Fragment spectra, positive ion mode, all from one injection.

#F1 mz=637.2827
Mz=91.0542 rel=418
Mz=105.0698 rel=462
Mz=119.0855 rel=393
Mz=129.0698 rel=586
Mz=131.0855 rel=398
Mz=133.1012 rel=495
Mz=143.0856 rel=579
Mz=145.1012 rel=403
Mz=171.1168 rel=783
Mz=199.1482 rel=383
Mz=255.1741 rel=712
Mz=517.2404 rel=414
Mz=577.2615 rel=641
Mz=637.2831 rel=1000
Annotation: Best ion formula, uncertain: C30H46NaO13+. RT = 5.4 min.
Fragment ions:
  91.0542 C7H7+
  105.0698 C8H9+
  119.0855 C9H11+
  129.0698 C10H9+
  131.0855 C10H11+
  143.0856 C11H11+
  145.1012 C11H13+
  171.1168 C13H15+
  199.1482 C15H19+
  255.1741 C18H23O+
  577.2615 C28H42NaO11+ (loss of C2H4O2)
  637.2831 C30H46NaO13+ precursor

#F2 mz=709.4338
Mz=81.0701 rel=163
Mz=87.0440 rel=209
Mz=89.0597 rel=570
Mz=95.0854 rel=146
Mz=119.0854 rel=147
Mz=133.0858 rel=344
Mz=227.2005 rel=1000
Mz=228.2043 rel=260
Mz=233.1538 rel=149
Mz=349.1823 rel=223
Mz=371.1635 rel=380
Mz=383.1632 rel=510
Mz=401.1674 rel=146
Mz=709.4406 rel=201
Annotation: Tentatively CCCCCCCCC(=O)OCCOCCOCCOCCOCCOCCOCCOCCOCCOCCOCCOCCO (C33H66O14, [M+Na]+). Likely class: Fatty Acyls. This ion alone may not settle the call. RT = 5.6 min.
Fragment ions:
  81.0701 C6H9+
  87.0440 C4H7O2+
  89.0597 C4H9O2+
  95.0854 C7H11+
  119.0854 C9H11+
  227.2005 C14H27O2+
  233.1538 C15H21O2+
  349.1823 C14H30NaO8+
  401.1674 C15H29O12+
  709.4406 C33H66NaO14+ precursor

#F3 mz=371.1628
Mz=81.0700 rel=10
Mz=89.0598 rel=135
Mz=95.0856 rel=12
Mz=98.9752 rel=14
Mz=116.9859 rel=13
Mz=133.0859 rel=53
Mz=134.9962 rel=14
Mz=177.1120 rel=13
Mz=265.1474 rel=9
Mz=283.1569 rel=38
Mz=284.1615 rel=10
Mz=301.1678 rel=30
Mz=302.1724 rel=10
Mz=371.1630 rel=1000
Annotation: Fragments with one fitting formula: 95.0856 C7H11+, 89.0598 C4H9O2+, 81.0700 C6H9+. Often a marker: 89.0598 (polyethylene glycol unit); isomers are possible. No formula scored well. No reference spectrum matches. RT = 5.6 min

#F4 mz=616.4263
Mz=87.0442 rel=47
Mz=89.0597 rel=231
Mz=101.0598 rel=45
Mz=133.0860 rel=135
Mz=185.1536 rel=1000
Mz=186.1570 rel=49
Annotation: Tentatively CCCCCCCCC(=O)OCCOCCOCCOCCOCCOCCOCCOCCOCCOCCO (C29H58O12, [M+NH4]+). Likely class: Fatty Acyls. RT = 5.6 min.
Possible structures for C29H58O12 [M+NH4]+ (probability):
  CCCCCCCCC(=O)OCCOCCOCCOCCOCCOCCOCCOCCOCCOCCO 0.63
  none of these 0.37
Fragment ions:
  87.0442 C4H7O2+
  89.0597 C4H9O2+
  101.0598 C5H9O2+
  185.1536 C11H21O2+

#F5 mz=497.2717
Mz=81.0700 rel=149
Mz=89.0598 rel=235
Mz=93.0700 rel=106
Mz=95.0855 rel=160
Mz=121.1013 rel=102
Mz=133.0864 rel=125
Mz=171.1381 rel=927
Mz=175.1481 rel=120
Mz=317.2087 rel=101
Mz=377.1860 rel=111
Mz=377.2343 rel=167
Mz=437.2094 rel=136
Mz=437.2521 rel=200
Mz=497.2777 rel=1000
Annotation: Neutral losses: C2H4O2 to 437.2521, C6H12O6 to 317.2087. Fragments with one fitting formula: 121.1013 C9H13+, 95.0855 C7H11+, 93.0700 C7H9+, 89.0598 C4H9O2+, 81.0700 C6H9+. Often a marker: 89.0598 (polyethylene glycol unit); isomers are possible. Tentative formulas, best first: C26H41O9+ (score 0.15, explains 86%). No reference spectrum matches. RT = 5.4 min

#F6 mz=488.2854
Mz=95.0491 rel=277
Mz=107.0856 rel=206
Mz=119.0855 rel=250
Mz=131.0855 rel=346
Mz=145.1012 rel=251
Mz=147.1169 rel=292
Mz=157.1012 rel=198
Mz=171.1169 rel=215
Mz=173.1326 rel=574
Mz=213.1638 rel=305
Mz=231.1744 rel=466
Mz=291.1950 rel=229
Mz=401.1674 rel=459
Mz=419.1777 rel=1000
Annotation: Likely formula C24H38O9 ([M+NH4]+, ion C24H42NO9+). RT = 5.5 min.
Fragment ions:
  95.0491 C6H7O+
  107.0856 C8H11+
  119.0855 C9H11+
  131.0855 C10H11+
  145.1012 C11H13+
  147.1169 C11H15+
  157.1012 C12H13+
  171.1169 C13H15+
  173.1326 C13H17+
  213.1638 C16H21+
  231.1744 C16H23O+
  291.1950 C18H27O3+

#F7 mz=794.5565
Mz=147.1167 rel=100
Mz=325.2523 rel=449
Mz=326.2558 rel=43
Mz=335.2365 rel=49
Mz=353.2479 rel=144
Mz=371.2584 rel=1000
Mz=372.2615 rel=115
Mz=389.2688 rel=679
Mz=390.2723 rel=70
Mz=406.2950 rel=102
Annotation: Likely formula C24H36O4 ([2M+NH4]+, ion C48H76NO8+). Likely class: Steroids and steroid derivatives. This ion alone may not settle the call. RT = 5.4 min.
Fragment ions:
  147.1167 C11H15+
  325.2523 C23H33O+
  335.2365 C24H31O+
  353.2479 C24H33O2+
  371.2584 C24H35O3+
  389.2688 C24H37O4+
  406.2950 C24H40NO4+

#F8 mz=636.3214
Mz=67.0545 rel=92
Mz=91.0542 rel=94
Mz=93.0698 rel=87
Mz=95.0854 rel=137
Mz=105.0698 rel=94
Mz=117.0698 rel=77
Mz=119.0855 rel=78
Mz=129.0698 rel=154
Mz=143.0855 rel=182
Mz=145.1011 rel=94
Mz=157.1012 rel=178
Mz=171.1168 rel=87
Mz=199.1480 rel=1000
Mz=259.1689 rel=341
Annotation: Tentative formulas, best first: C29H50NO14+ (score 0.58, explains 96%). Top candidate: [M+NH4]+ of C29H46O14. If C29H50NO14+: fragments: 259.1689 C17H23O2+, 199.1480 C15H19+, 171.1168 C13H15+, 157.1012 C12H13+, 145.1011 C11H13+, 143.0855 C11H11+, 129.0698 C10H9+, 119.0855 C9H11+, 117.0698 C9H9+, 105.0698 C8H9+, 95.0854 C7H11+, 93.0698 C7H9+, 91.0542 C7H7+, 67.0545 C5H7+. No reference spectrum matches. RT = 5.5 min

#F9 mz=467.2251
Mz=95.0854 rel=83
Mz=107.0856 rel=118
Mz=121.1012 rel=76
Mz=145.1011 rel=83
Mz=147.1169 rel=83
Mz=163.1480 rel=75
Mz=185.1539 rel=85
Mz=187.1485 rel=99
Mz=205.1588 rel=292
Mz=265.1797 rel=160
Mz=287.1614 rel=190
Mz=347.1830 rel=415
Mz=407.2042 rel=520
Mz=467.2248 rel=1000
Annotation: Likely formula C22H36O9 ([M+Na]+, ion C22H36NaO9+). RT = 5.5 min.
Fragment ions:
  95.0854 C7H11+
  107.0856 C8H11+
  121.1012 C9H13+
  145.1011 C11H13+
  147.1169 C11H15+
  163.1480 C12H19+
  185.1539 C11H21O2+
  187.1485 C14H19+
  205.1588 C14H21O+
  265.1797 C16H25O3+
  287.1614 C16H24NaO3+
  347.1830 C18H28NaO5+
  407.2042 C20H32NaO7+ (loss of C2H4O2)
  467.2248 C22H36NaO9+ precursor

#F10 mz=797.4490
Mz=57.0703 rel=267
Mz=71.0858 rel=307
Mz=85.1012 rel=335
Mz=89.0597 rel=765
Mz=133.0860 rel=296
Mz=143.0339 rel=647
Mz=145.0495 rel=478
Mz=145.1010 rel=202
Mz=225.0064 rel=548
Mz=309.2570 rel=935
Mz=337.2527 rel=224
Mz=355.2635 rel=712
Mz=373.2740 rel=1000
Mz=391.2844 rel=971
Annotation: Likely formula C36H70O17 ([M+Na]+, ion C36H70NaO17+). Likely class: Carboxylic acids and derivatives. This ion alone may not settle the call. RT = 5.3 min.
Fragment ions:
  57.0703 C4H9+
  71.0858 C5H11+
  85.1012 C6H13+
  89.0597 C4H9O2+
  143.0339 C6H7O4+
  145.0495 C6H9O4+
  145.1010 C11H13+
  337.2527 C24H33O+
  355.2635 C24H35O2+
  373.2740 C24H37O3+
  391.2844 C24H39O4+

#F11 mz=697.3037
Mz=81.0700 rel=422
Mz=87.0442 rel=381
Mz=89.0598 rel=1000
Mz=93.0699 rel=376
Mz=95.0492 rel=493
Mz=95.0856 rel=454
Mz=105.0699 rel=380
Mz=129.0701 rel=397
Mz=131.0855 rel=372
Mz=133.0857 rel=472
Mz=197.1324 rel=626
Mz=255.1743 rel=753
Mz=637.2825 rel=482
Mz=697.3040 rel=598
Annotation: Neutral losses: C2H4O2 to 637.2825. Fragments with one fitting formula: 131.0855 C10H11+, 129.0701 C10H9+, 105.0699 C8H9+, 95.0856 C7H11+, 93.0699 C7H9+, 89.0598 C4H9O2+, 87.0442 C4H7O2+, 81.0700 C6H9+. Often a marker: 89.0598 (polyethylene glycol unit); isomers are possible. Tentative formulas, best first: C34H49O15+ (score 0.43, explains 100%); C27H54O18P+ (score 0.23, explains 100%). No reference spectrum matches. RT = 5.5 min

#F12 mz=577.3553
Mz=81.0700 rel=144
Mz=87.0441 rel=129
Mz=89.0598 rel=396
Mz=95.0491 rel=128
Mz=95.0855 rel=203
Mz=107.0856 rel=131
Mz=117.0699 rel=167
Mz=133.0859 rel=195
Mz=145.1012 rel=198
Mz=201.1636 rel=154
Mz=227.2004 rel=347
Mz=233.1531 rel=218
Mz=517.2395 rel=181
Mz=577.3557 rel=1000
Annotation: Fragments with one fitting formula: 145.1012 C11H13+, 117.0699 C9H9+, 107.0856 C8H11+, 95.0855 C7H11+, 89.0598 C4H9O2+, 87.0441 C4H7O2+, 81.0700 C6H9+. Often a marker: 89.0598 (polyethylene glycol unit); isomers are possible. Tentative formulas, best first: C29H53O11+ (score 0.18, explains 95%). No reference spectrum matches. RT = 5.6 min

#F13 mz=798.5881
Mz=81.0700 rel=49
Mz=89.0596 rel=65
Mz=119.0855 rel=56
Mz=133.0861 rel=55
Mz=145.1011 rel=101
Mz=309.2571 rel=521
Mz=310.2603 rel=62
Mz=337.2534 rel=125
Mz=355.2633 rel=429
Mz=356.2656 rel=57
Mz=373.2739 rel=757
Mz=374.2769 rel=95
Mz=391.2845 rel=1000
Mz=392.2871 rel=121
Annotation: [2M+NH4]+ of C24H38O4; probably 12-Ketolithocholic acid, CC(CCC(=O)O)C1CCC2C3CCC4CC(O)CCC4(C)C3CC(=O)C12C or a near isomer. Likely class: Steroids and steroid derivatives. This ion alone may not settle the call. RT = 5.4 min.
Fragment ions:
  81.0700 C6H9+
  119.0855 C9H11+
  145.1011 C11H13+
  309.2571 C23H33+
  337.2534 C24H33O+
  355.2633 C24H35O2+
  373.2739 C24H37O3+
  391.2845 C24H39O4+

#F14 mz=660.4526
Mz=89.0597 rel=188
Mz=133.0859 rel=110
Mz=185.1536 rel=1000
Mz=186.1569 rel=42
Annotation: Likely CCCCCCCCC(=O)OCCOCCOCCOCCOCCOCCOCCOCCOCCOCCOCCO (C31H62O13, [M+NH4]+). Likely class: Fatty Acyls. RT = 5.6 min.
Possible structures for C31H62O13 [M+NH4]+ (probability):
  CCCCCCCCC(=O)OCCOCCOCCOCCOCCOCCOCCOCCOCCOCCOCCO 0.72
  none of these 0.28
Fragment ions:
  89.0597 C4H9O2+ (piece *CCOCCO)
  185.1536 C11H21O2+ (piece *CCOC(=O)CCCCCCCC)

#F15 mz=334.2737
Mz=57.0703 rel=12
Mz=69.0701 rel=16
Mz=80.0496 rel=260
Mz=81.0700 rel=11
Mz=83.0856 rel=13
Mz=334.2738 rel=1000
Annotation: [M]+ of C21H36NO2; probably 16-pyridin-1-ium-1-ylhexadecanoic acid, O=C(O)CCCCCCCCCCCCCCC[n+]1ccccc1 or a near isomer. RT = 5.5 min.
Possible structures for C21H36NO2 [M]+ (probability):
  16-pyridin-1-ium-1-ylhexadecanoic acid, O=C(O)CCCCCCCCCCCCCCC[n+]1ccccc1 0.73
  none of these 0.27
Fragment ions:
  57.0703 C4H9+
  69.0701 C5H9+
  80.0496 C5H6N+
  81.0700 C6H9+
  83.0856 C6H11+
  334.2738 C21H36NO2+ precursor

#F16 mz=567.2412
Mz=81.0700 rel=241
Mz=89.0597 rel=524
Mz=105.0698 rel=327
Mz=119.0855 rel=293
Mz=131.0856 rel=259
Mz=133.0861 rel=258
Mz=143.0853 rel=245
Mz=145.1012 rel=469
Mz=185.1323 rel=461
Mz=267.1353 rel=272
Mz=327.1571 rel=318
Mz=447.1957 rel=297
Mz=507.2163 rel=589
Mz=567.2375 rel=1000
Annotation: Best ion formula, uncertain: C26H40NaO12+. RT = 5.5 min.
Fragment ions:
  81.0700 C6H9+
  89.0597 C4H9O2+
  105.0698 C8H9+
  119.0855 C9H11+
  131.0856 C10H11+
  143.0853 C11H11+
  145.1012 C11H13+
  185.1323 C14H17+
  267.1353 C16H20NaO2+
  327.1571 C18H24NaO4+
  567.2375 C26H40NaO12+ precursor

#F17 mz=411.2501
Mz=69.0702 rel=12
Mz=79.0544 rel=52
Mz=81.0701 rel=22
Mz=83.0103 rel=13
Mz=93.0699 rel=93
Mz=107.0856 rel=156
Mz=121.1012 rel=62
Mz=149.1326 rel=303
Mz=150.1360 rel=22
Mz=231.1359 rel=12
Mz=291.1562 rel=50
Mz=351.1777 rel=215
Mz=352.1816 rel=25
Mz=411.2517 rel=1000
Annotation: Best ion formula, uncertain: C24H36NaO4+. RT = 5.4 min.
Fragment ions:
  69.0702 C5H9+
  79.0544 C6H7+
  81.0701 C6H9+
  83.0103 C2H4NaO2+
  93.0699 C7H9+
  107.0856 C8H11+
  121.1012 C9H13+
  149.1326 C11H17+
  231.1359 C13H20NaO2+
  291.1562 C15H24NaO4+
  411.2517 C24H36NaO4+ precursor

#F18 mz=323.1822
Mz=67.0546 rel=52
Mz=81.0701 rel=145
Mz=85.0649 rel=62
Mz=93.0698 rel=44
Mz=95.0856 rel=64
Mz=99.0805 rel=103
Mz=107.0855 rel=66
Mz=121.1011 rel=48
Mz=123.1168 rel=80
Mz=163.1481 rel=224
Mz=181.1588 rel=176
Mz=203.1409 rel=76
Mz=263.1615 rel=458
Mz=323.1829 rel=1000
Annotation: Likely formula C16H28O5 ([M+Na]+, ion C16H28NaO5+). RT = 5.4 min.
Fragment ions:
  67.0546 C5H7+
  81.0701 C6H9+
  85.0649 C5H9O+
  93.0698 C7H9+
  95.0856 C7H11+
  99.0805 C6H11O+
  107.0855 C8H11+
  121.1011 C9H13+
  123.1168 C9H15+
  163.1481 C12H19+
  181.1588 C12H21O+
  203.1409 C12H20NaO+
  263.1615 C14H24NaO3+ (loss of C2H4O2)
  323.1829 C16H28NaO5+ precursor

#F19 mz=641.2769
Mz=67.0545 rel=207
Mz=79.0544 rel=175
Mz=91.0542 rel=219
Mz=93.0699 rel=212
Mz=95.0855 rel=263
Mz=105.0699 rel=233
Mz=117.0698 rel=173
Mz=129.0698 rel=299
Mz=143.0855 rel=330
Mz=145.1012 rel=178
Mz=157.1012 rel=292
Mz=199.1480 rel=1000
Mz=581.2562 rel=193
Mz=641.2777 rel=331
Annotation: Neutral losses: C2H4O2 to 581.2562. Fragments with one fitting formula: 157.1012 C12H13+, 145.1012 C11H13+, 143.0855 C11H11+, 129.0698 C10H9+, 117.0698 C9H9+, 105.0699 C8H9+, 95.0855 C7H11+, 93.0699 C7H9+, 91.0542 C7H7+, 79.0544 C6H7+, 67.0545 C5H7+. Often a marker: 91.0542 (benzyl or tropylium); isomers are possible. Tentative formulas, best first: C31H45O14+ (score 0.19, explains 96%); C26H45N2O16+ (score 0.19, explains 100%). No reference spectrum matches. RT = 5.5 min

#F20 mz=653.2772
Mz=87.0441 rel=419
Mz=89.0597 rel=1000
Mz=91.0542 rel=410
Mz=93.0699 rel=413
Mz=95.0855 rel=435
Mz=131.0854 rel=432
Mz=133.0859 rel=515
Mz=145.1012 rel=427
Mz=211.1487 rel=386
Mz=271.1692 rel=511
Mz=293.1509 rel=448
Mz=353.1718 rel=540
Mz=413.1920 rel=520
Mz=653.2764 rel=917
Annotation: Fragments with one fitting formula: 145.1012 C11H13+, 131.0854 C10H11+, 95.0855 C7H11+, 93.0699 C7H9+, 91.0542 C7H7+, 89.0597 C4H9O2+, 87.0441 C4H7O2+. Often a marker: 91.0542 (benzyl or tropylium), 89.0597 (polyethylene glycol unit); isomers are possible. Tentative formulas, best first: C30H46NaO14+ (score 0.08, explains 100%). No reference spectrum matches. RT = 5.6 min

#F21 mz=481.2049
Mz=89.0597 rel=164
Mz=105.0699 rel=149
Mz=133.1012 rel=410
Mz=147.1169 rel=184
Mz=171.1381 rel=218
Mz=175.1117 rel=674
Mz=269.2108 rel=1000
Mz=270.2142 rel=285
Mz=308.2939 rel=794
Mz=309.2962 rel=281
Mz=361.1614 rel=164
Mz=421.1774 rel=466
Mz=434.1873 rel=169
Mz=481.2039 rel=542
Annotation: Likely formula C22H34O10 ([M+Na]+, ion C22H34NaO10+). RT = 5.6 min.
Fragment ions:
  89.0597 C4H9O2+
  105.0699 C8H9+
  147.1169 C11H15+
  171.1381 C10H19O2+
  175.1117 C12H15O+
  269.2108 C16H29O3+
  361.1614 C18H26NaO6+
  481.2039 C22H34NaO10+ precursor

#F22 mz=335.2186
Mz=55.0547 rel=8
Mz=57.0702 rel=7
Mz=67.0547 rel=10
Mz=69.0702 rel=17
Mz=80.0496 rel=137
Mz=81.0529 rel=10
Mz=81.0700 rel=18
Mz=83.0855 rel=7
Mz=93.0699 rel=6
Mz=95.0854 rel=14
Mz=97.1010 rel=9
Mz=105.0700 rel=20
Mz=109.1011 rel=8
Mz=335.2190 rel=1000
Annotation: Likely formula C18H32O4 ([M+Na]+, ion C18H32NaO4+). RT = 5.5 min

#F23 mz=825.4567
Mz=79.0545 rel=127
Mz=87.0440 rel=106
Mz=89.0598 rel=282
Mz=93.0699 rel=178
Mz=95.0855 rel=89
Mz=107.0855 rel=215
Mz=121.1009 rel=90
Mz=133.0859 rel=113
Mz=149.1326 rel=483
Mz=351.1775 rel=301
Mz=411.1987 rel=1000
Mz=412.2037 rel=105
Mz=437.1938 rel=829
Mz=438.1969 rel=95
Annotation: Fragments with one fitting formula: 149.1326 C11H17+, 121.1009 C9H13+, 107.0855 C8H11+, 95.0855 C7H11+, 93.0699 C7H9+, 89.0598 C4H9O2+, 87.0440 C4H7O2+, 79.0545 C6H7+. Often a marker: 89.0598 (polyethylene glycol unit); isomers are possible. No formula scored well. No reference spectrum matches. RT = 5.5 min

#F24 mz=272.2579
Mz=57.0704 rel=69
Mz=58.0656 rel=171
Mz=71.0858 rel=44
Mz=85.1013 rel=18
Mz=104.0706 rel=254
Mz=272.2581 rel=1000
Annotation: [M+H]+ of C16H33NO2; probably 2-(Dodecyldimethylammonio)acetate, CCCCCCCCCCCC[N+](C)(C)CC(=O)[O-] or a near isomer. Likely class: Carboxylic acids and derivatives. RT = 5.4 min.
Possible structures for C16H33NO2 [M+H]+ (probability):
  2-(Dodecyldimethylammonio)acetate, CCCCCCCCCCCC[N+](C)(C)CC(=O)[O-] 0.82
  none of these 0.18
Fragment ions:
  57.0704 C4H9+
  58.0656 C3H8N+
  71.0858 C5H11+
  85.1013 C6H13+
  104.0706 C4H10NO2+
  272.2581 C16H34NO2+ precursor

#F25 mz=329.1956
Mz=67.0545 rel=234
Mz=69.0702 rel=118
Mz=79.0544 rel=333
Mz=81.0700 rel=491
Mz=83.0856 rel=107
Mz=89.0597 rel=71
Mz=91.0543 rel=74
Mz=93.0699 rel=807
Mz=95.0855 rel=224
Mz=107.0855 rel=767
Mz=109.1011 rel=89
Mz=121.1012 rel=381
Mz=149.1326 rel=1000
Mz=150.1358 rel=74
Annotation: Likely formula C17H28O6 ([M+H]+, ion C17H29O6+). Likely class: Carboxylic acids and derivatives. RT = 5.4 min.
Fragment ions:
  67.0545 C5H7+
  69.0702 C5H9+
  79.0544 C6H7+
  81.0700 C6H9+
  83.0856 C6H11+
  89.0597 C4H9O2+
  91.0543 C7H7+
  93.0699 C7H9+
  95.0855 C7H11+
  107.0855 C8H11+
  109.1011 C8H13+
  121.1012 C9H13+
  149.1326 C11H17+

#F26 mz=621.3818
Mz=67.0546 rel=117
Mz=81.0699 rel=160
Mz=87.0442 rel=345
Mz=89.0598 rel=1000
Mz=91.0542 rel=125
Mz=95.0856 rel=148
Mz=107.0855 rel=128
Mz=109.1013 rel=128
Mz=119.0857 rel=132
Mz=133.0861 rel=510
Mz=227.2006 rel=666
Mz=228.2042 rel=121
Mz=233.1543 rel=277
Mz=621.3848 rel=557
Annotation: Tentatively CCCCCCCCC(=O)OCCOCCOCCOCCOCCOCCOCCOCCOCCOCCO (C29H58O12, [M+Na]+). Likely class: Fatty Acyls. This ion alone may not settle the call. RT = 5.6 min.
Fragment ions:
  67.0546 C5H7+
  81.0699 C6H9+
  87.0442 C4H7O2+
  89.0598 C4H9O2+
  91.0542 C7H7+
  95.0856 C7H11+
  107.0855 C8H11+
  109.1013 C8H13+
  119.0857 C9H11+
  227.2006 C14H27O2+
  233.1543 C15H21O2+
  621.3848 C29H58NaO12+ precursor

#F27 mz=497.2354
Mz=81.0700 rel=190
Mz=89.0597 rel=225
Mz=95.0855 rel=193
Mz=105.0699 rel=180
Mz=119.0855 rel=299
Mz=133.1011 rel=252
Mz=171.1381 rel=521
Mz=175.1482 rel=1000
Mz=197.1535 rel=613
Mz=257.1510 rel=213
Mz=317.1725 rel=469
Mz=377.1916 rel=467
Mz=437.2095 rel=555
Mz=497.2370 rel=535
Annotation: Neutral losses: C6H12O6 to 317.1725. Fragments with one fitting formula: 171.1381 C10H19O2+, 119.0855 C9H11+, 105.0699 C8H9+, 95.0855 C7H11+, 89.0597 C4H9O2+, 81.0700 C6H9+. Often a marker: 89.0597 (polyethylene glycol unit); isomers are possible. No formula scored well. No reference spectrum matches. RT = 5.5 min

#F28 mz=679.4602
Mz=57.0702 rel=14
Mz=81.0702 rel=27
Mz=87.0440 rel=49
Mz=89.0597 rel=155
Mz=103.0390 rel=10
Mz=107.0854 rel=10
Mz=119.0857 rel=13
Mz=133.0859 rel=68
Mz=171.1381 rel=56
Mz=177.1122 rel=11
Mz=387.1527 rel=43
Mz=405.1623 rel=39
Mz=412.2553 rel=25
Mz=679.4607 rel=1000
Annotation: Tentatively PPG (11), CC(O)COC(C)COC(C)COC(C)COC(C)COC(C)COC(C)COC(C)COC(C)COC(C)COC(C)CO (C33H68O12, [M+Na]+). This ion alone may not settle the call. RT = 5.4 min.
Fragment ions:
  57.0702 C4H9+
  81.0702 C6H9+
  87.0440 C4H7O2+
  89.0597 C4H9O2+
  103.0390 C4H7O3+
  107.0854 C8H11+
  119.0857 C9H11+
  171.1381 C10H19O2+
  177.1122 C8H17O4+
  679.4607 C33H68NaO12+ precursor

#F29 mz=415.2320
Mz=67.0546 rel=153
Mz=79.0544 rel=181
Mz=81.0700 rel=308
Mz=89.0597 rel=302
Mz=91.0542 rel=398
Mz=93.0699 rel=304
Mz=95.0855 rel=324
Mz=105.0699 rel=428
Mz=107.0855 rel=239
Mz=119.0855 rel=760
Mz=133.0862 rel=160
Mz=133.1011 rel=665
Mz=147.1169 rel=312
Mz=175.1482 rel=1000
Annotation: Likely formula C21H34O8 ([M+H]+, ion C21H35O8+). RT = 5.6 min.
Possible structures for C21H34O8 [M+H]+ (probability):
  CC(=O)OC(C)C=CC1=C(C)CC(OC2OC(CO)C(O)C(O)C2O)CC1(C)C (in silico) 0.11
  none of these 0.89
Fragment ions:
  67.0546 C5H7+
  79.0544 C6H7+
  81.0700 C6H9+
  89.0597 C4H9O2+
  91.0542 C7H7+
  93.0699 C7H9+
  95.0855 C7H11+
  105.0699 C8H9+
  107.0855 C8H11+
  119.0855 C9H11+
  147.1169 C11H15+
  175.1482 C13H19+

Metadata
Organism: Homo sapiens
Acquired on: Q Exactive
Study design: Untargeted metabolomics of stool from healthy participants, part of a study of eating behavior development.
Run details: extract: ethanol-water (9:1); clinical group: healthy; method: C18 RP-UHPLC, Q Exactive, positive mode; material: stool
Study: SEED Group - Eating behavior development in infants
